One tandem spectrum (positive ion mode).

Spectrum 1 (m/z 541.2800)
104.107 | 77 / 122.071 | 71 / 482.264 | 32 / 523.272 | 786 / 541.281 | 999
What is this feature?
Fragments with one fitting formula: 122.071 C6H8N3+, 104.107 C5H14NO+. Formula candidates: C32H37N4O4+ (100% of fragment height). It comes off at 364 s.

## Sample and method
Species: Ostreopsis
Instrument: LTQ Orbitrap Elite
Study design: Non-targeted LC-MS/MS of the exometabolome of an Ostreopsis dinoflagellate culture. Supernatant was extracted on PPL cartridges at pH 2 and pH 8 and compared with blanks and a palytoxin standard.
Extract: PPL solid phase extraction at pH 8
Method: high m/z range
Material: culture supernatant
Dataset: Non-targted LC-MS/MS of Ostreopsis exometabolome from culture PPL extracts and PLTX standard
